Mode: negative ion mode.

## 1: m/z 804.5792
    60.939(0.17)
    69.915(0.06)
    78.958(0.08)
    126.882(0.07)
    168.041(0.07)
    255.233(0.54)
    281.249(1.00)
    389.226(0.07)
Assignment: Likely the lipid PC 34:1 (C42H82NO8P, [M+HCOO]-). (p = 0.87). Retention 12.4 min.
Peak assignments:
- 389.226 = C23H34O3P-
- 281.249 = C18H33O2-
- 255.233 = C16H31O2-

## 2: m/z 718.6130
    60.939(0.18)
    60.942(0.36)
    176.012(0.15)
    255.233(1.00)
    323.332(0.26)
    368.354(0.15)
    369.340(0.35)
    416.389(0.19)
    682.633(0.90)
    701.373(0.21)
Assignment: Tentative composition C42H85ClNO5-. Another ion of the same compound would help confirm this. Retention 12.7 min.

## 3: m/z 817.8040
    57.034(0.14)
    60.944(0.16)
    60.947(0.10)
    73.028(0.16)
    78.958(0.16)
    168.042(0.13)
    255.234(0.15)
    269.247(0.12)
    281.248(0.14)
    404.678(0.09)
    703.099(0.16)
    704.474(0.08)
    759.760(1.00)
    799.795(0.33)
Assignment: Losses from the precursor: H2O to 799.795. Fragments with one fitting formula: 168.042 C6H6N3O3-. No confident formula. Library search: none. Retention 12.7 min.

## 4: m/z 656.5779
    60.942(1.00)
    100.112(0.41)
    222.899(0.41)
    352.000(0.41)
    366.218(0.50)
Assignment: Tentative composition C40H79ClNO3-. Another ion of the same compound would help confirm this. Some main peaks are unassigned, so the spectrum may be mixed. Retention 12.7 min.

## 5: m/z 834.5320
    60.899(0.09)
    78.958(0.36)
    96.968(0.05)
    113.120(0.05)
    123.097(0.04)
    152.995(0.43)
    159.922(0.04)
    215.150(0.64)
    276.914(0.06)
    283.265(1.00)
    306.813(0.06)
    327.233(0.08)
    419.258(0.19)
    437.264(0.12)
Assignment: Tentative composition C46H77NO10P-. Retention 13.2 min.

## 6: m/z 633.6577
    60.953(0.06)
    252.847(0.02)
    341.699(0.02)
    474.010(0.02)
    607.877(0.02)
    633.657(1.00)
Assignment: Likely inorganic or metal-containing ion. (p = 0.65). Retention 13.9 min.

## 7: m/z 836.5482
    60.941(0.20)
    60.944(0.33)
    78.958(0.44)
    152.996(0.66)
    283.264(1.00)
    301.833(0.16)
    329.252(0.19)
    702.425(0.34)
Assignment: The ion is C46H79NO10P-. Retention 14.7 min.

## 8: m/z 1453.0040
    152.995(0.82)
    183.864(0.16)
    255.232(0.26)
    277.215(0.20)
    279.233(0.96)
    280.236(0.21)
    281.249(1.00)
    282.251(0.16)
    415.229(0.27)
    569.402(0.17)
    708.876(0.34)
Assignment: Tentative composition C81H145O17P2-. The selected precursor is its M+1 isotope peak. Retention 15.5 min.

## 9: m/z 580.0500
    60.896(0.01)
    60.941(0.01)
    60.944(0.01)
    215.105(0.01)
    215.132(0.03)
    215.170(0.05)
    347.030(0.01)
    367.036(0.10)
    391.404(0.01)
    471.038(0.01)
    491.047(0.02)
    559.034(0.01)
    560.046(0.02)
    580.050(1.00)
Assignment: Losses from the precursor: HF to 560.046. No confident formula. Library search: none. Retention 18.7 min.

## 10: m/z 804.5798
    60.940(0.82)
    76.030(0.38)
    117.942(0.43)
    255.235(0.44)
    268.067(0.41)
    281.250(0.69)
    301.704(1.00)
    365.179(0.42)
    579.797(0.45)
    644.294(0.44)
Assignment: Tentative composition C43H83NO10P-. This scan alone may not settle the call. Some main peaks are unassigned, so the spectrum may be mixed. Retention 18.8 min.

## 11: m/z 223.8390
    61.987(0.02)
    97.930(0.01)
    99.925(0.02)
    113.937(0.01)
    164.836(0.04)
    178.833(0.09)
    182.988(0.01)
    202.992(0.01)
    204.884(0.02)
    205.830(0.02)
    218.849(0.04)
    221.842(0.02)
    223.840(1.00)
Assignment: Likely inorganic or metal-containing ion. (p = 0.80). Retention 19.4 min.

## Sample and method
Source: Danio rerio
Instrument: Thermo Q Exactive HF-X Orbitrap
This injection: time: 4 weeks; material: muscle; genotype: wild type; method: reversed phase C18, positive/negative switching, lipidomics; chromatography: Reversed phase; ACQUITY UPLC BEH C18 (100 x 2.1mm,1.7um)
Project: Lipidomics of Tango2 Deficient and Wildtype Zebrafish Muscle Tissue
